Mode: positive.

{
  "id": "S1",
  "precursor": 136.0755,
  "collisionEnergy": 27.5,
  "data": {"58.0295": [55.5, "C2H4NO+"],"68.0502": [12.4, "C4H6N+"],"79.0548": [15.5, "C6H7+"],"81.0704": [11.5, "C6H9+"],"91.0547": [58.2, "C7H7+"],"94.0418": [66.1, "C6H6O+•"],"96.0687": 14.0,"97.0639": 9.4,"109.0107": 9.4,"109.0763": 13.5,"118.0654": [42.2, "C8H8N+"],"119.0732": [72.2, "C8H9N+•"],"122.0364": 100.0,"136.0756": [42.7, "C8H10NO+ (precursor)"]}
}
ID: Composition C8H10NO+; not identified further.

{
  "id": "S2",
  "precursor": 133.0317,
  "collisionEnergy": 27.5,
  "data": {"53.0394": [7.0, "C4H5+"],"55.0187": [7.6, "C3H3O+"],"57.0343": [6.8, "C3H5O+"],"58.9958": [13.3, "C2H3S+"],"61.0114": [78.8, "C2H5S+"],"74.0243": 42.9,"74.9906": [5.3, "C2H3OS+"],"85.0112": [9.8, "C4H5S+"],"85.0290": [9.8, "C4H5O2+"],"87.0268": [100.0, "C4H7S+"],"87.0557": 6.5,"88.0398": 17.1,"105.0702": 15.0,"133.0318": [20.8, "C5H9O2S+ (precursor)"]}
}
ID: Best ion formula, uncertain: C5H9O2S+. This spectrum alone may not be enough to confirm it.
Structure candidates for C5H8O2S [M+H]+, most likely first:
  3-methylsulfanyloxolan-2-one, CSC1CCOC1=O 31%
  something else 69%

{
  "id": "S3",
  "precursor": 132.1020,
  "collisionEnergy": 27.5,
  "data": {"69.0706": [4.2, "C5H9+"],"86.0970": [100.0, "C5H12N+"],"87.1001": 3.9}
}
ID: Tentatively Leucine, CC(C)CC(N)C(=O)O or a related isomer (C6H13NO2, [M+H]+). Class: Carboxylic acids and derivatives.
Structure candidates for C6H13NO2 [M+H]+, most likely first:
  Leucine, CC(C)CC(N)C(=O)O 56%
  Isoleucine, CCC(C)C(N)C(=O)O 8%
  something else 36%

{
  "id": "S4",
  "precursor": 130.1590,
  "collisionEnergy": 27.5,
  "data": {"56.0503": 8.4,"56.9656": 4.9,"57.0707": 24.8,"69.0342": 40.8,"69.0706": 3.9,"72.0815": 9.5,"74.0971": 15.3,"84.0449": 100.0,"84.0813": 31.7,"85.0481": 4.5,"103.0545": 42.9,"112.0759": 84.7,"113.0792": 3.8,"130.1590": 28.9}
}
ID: Composition C8H20N+; not identified further. Some main peaks are unassigned, so the spectrum may be mixed.

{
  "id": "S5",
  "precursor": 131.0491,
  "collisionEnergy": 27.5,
  "data": {"53.0394": 2.9,"56.9656": 2.0,"85.0483": 2.5,"86.0970": 4.7,"95.0495": 5.1,"103.0546": [100.0, "C8H7+"],"104.0578": 4.1,"113.0791": 4.2}
}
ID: Best ion formula, uncertain: C9H7O+. This spectrum alone may not be enough to confirm it.
Structure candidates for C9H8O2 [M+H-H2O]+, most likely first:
  Cinnamic acid, O=C(O)C=Cc1ccccc1 30%
  something else 70%

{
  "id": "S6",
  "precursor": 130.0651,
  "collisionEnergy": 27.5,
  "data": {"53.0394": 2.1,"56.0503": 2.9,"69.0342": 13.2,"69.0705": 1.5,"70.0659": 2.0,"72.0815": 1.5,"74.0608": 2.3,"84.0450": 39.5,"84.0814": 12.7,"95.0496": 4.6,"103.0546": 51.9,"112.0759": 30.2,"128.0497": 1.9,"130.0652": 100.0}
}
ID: Best ion formula, uncertain: C9H8N+. This spectrum alone may not be enough to confirm it.

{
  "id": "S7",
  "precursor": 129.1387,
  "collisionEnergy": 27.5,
  "data": {"56.0502": [5.1, "C3H6N+"],"58.0659": [15.7, "C3H8N+"],"60.0563": 7.4,"70.0657": [10.6, "C4H8N+"],"71.0499": 12.9,"72.0815": [4.6, "C4H10N+"],"84.0450": 90.8,"84.0813": [100.0, "C5H10N+"],"85.0289": 5.1,"112.1123": [78.7, "C7H14N+"],"129.1388": [9.2, "C7H17N2+ (precursor)"]}
}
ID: C7H17N2+; most likely C7H16N2 as [M+H]+. No structure assigned.
Structure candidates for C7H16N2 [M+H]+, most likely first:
  3-pyrrolidin-1-ylpropan-1-amine, NCCCN1CCCC1 28%
  3-(butylideneamino)propan-1-amine, CCCC=NCCCN 4%
  something else 68%

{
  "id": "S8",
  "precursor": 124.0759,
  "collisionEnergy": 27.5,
  "data": {"53.0394": [16.7, "C4H5+"],"78.0345": [7.9, "C5H4N+"],"79.0549": [31.1, "C6H7+"],"80.0501": [100.0, "C5H6N+"],"81.0341": [15.8, "C5H5O+"],"81.0705": [15.4, "C6H9+"],"83.0497": [19.3, "C5H7O+"],"96.0449": [82.9, "C5H6NO+"],"96.0812": [20.6, "C6H10N+"],"97.0289": 10.5,"107.0495": [17.1, "C7H7O+"],"112.0396": 15.8,"119.0191": 23.7,"124.0756": [27.6, "C7H10NO+ (precursor)"]}
}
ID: Best ion formula, uncertain: C7H10NO+. This spectrum alone may not be enough to confirm it.

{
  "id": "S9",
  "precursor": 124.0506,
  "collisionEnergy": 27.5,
  "data": {"54.0347": [7.5, "C3H4N+"],"56.0503": [14.4, "C3H6N+"],"68.0140": [6.3, "C3H2NO+"],"68.0502": [5.9, "C4H6N+"],"80.0501": 14.6,"81.0453": [24.6, "C4H5N2+"],"83.0610": 18.8,"95.0244": [100.0, "C4H3N2O+"],"96.0448": 14.9,"97.0764": 12.4,"107.0606": 15.2,"112.0396": 14.9,"119.0190": 7.5,"124.0506": [80.5, "C5H6N3O+ (precursor)"]}
}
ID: C5H6N3O+; most likely C5H5N3O as [M+H]+. No structure assigned.

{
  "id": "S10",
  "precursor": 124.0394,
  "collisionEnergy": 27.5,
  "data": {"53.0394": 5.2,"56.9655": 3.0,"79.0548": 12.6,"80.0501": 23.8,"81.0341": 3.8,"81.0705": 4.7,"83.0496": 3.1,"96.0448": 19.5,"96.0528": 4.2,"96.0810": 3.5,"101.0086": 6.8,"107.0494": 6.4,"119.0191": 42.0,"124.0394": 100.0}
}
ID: [M+H]+ of C6H5NO2, probably nicotinic acid, O=C(O)c1cccnc1.

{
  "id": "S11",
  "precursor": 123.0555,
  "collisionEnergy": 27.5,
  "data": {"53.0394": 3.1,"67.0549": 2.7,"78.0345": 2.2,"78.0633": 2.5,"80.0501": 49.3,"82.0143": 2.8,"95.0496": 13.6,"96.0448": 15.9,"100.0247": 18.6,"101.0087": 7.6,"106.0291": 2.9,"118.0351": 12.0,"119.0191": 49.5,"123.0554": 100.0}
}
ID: [M+H]+ of C6H6N2O, probably Nicotinamide, NC(=O)c1cccnc1.

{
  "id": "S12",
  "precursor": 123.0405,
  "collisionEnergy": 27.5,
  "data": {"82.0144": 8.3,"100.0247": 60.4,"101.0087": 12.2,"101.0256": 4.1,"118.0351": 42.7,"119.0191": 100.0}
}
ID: Reads as magnesium adduct ion (MgC4H7N2O+).

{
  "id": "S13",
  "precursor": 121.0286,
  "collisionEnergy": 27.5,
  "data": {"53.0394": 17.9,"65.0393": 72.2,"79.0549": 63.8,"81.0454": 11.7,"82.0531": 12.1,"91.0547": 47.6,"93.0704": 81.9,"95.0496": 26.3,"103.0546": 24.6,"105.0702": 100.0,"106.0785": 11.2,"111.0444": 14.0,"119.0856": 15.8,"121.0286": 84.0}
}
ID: Composition C7H5O2+; not identified further. Some main peaks are unassigned, so the spectrum may be mixed.

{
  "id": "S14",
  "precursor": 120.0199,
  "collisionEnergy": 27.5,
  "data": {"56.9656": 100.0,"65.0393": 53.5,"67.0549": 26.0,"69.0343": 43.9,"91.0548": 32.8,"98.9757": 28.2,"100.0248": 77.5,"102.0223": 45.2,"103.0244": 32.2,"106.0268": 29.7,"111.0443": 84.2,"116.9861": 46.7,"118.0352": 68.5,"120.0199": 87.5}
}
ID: No annotation.

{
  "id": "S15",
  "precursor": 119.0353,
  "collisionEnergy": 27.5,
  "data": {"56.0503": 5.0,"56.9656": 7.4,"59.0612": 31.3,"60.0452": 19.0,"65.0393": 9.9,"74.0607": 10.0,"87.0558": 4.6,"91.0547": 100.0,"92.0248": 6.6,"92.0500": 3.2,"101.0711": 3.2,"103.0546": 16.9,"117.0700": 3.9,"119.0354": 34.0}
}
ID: By mass alone: 92.0248 C4H2N3+.

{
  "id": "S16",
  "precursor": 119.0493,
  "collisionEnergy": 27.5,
  "data": {"56.0503": 6.7,"56.9656": 3.1,"59.0612": 3.2,"65.0394": [14.8, "C5H5+"],"74.0607": 21.8,"91.0547": [100.0, "C7H7+"],"92.0581": 4.5,"102.0554": 3.2,"103.0546": 3.0,"119.0493": [15.0, "C8H7O+ (precursor)"]}
}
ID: Best ion formula, uncertain: C8H7O+. This spectrum alone may not be enough to confirm it.
Structure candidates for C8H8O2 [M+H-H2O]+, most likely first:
  Phenylacetic acid, O=C(O)Cc1ccccc1 30%
  something else 70%

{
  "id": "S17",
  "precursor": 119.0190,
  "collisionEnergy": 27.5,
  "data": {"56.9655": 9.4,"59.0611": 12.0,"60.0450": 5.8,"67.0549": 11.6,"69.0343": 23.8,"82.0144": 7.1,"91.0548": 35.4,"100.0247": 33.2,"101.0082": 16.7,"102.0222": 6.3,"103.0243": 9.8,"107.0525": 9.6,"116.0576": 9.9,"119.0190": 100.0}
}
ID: Neutral losses: H2O to 101.0082.

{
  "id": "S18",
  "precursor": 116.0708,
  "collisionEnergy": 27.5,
  "data": {"70.0658": [100.0, "C4H8N+ pyrrolinium (proline/pyrrolidine immonium)"],"116.0708": [7.4, "C5H10NO2+ (precursor)"]}
}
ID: Proline, O=C(O)C1CCCN1; C5H9NO2, [M+H]+. No standard was run. Class: Carboxylic acids and derivatives.
Structure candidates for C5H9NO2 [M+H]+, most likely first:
  Proline, O=C(O)C1CCCN1 92%
  something else 8%

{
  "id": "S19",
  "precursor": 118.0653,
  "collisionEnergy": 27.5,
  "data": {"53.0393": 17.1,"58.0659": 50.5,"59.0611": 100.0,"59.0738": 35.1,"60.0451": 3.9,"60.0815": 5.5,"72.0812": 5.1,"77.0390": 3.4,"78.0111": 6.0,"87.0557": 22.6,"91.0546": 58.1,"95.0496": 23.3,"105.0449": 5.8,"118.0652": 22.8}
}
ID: Best ion formula, uncertain: C8H8N+. This spectrum alone may not be enough to confirm it.

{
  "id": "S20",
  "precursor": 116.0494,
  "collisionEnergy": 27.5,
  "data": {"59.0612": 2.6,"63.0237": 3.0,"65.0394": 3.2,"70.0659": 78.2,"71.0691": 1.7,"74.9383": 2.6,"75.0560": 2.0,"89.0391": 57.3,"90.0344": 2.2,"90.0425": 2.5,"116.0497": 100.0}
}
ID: Composition C8H6N+; not identified further.

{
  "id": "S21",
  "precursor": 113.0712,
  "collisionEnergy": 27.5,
  "data": {"54.0347": [35.3, "C3H4N+"],"55.0549": [7.8, "C4H7+"],"56.0502": [9.5, "C3H6N+"],"58.0660": [12.9, "C3H8N+"],"68.0503": [11.8, "C4H6N+"],"70.0659": [43.7, "C4H8N+"],"71.0611": [9.1, "C3H7N2+"],"71.0692": 10.8,"72.0815": 21.2,"81.0454": [24.3, "C4H5N2+"],"83.0610": [100.0, "C4H7N2+"],"95.0608": [9.8, "C5H7N2+"],"96.0812": 35.7,"113.0714": [30.7, "C5H9N2O+ (precursor)"]}
}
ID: C5H9N2O+; most likely C5H8N2O as [M+H]+. No structure assigned.

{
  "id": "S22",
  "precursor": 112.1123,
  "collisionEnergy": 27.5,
  "data": {"55.0551": [14.8, "C4H7+"],"56.9656": 8.6,"58.0659": [3.8, "C3H8N+"],"68.0503": [3.5, "C4H6N+"],"69.0343": 5.2,"70.0659": [13.7, "C4H8N+"],"70.9426": 16.3,"70.9586": 7.9,"71.9410": 38.0,"84.0814": [83.5, "C5H10N+"],"88.9529": 4.5,"89.9514": 3.5,"95.0245": 6.7,"112.1123": [100.0, "C7H14N+ (precursor)"]}
}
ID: Best ion formula, uncertain: C7H14N+. This spectrum alone may not be enough to confirm it.
Structure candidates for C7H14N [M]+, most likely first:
  4-azoniaspiro[3.4]octane, C1CC[N+]2(C1)CCC2 11%
  something else 89%

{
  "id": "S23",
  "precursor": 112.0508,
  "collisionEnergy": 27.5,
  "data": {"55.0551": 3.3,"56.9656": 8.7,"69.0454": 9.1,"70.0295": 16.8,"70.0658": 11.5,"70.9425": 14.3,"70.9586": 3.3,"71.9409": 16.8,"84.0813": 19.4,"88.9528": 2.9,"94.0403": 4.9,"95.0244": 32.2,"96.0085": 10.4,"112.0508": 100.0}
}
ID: Tentatively Cytosine, N=c1ccnc(O)[nH]1 (C4H5N3O, [M+H]+).

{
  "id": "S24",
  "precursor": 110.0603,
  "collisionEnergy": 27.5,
  "data": {"54.0427": 0.7,"55.0550": [1.2, "C4H7+"],"65.0393": [1.3, "C5H5+"],"67.0424": 0.6,"67.0550": [0.9, "C5H7+"],"68.9979": 4.0,"80.0501": [13.7, "C5H6N+"],"82.0374": 1.2,"82.0657": [1.7, "C5H8N+"],"83.0497": [1.3, "C5H7O+"],"83.0610": 1.3,"92.0500": [2.8, "C6H6N+"],"93.0578": [10.6, "C6H7N+•"],"110.0603": [100.0, "C6H8NO+ (precursor)"]}
}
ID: [M+H]+ of C6H7NO, probably 3-pyridinemethanol, OCc1cccnc1. Class: Pyridines and derivatives.
Structure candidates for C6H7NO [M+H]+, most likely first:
  3-pyridinemethanol, OCc1cccnc1 84%
  pyridin-1-ium-1-ylmethanolate, [O-]C[n+]1ccccc1 4%
  something else 12%

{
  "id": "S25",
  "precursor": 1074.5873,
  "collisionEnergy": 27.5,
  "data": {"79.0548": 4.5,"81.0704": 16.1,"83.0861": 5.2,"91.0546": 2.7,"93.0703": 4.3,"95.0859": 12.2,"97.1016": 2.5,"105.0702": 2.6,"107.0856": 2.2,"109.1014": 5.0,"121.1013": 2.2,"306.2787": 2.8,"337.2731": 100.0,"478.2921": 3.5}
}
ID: By mass alone: 95.0859 C7H11+, 83.0861 C6H11+, 81.0704 C6H9+.

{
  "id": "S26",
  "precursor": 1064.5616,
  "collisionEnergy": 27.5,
  "data": {"79.0548": [40.9, "C6H7+"],"81.0705": [51.7, "C6H9+"],"91.0547": [39.1, "C7H7+"],"93.0703": [46.4, "C7H9+"],"95.0860": [44.0, "C7H11+"],"105.0702": [35.8, "C8H9+"],"119.0857": [29.7, "C9H11+"],"131.0854": [27.9, "C10H11+"],"145.1011": [25.8, "C11H13+"],"335.2581": [25.3, "C21H35O3+"],"427.1960": [75.2, "C21H31O9+"],"529.3885": 86.5,"687.4097": [55.0, "C39H59O10+"],"705.4200": 100.0}
}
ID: C51H86NO22+; most likely C51H82O22 as [M+NH4]+. No structure assigned.

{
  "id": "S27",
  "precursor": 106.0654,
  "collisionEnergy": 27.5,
  "data": {"53.0393": 2.1,"60.0452": 2.1,"69.8821": 2.6,"79.0548": [95.3, "C6H7+"],"80.0581": 2.7,"91.0547": 2.2,"95.0494": 4.2,"106.0654": [100.0, "C7H8N+ (precursor)"]}
}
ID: Best ion formula, uncertain: C7H8N+. This spectrum alone may not be enough to confirm it.

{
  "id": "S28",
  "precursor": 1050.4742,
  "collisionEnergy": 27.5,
  "data": {"95.0495": [41.9, "C6H7O+"],"113.0599": [100.0, "C6H9O2+"],"173.0808": [7.4, "C8H13O4+"],"225.1119": [15.6, "C12H17O4+"],"285.1329": [25.9, "C14H21O6+"],"337.1639": 3.2,"397.1855": 3.7,"457.2063": 4.9}
}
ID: C48H76NO24+; most likely C48H72O24 as [M+NH4]+. No structure assigned.

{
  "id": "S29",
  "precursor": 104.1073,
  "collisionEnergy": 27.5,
  "data": {"58.0658": [5.9, "C3H8N+"],"60.0564": 1.3,"60.0816": [54.4, "C3H10N+"],"104.1073": [100.0, "C5H14NO+ (precursor)"]}
}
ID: Best ion formula, uncertain: C5H14NO+.

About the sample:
Source given for the study: Passiflora edulis
MS platform: Q Exactive
Title: Reference metabolome of Passiflora edulis, several tissues, redundant spectra removed
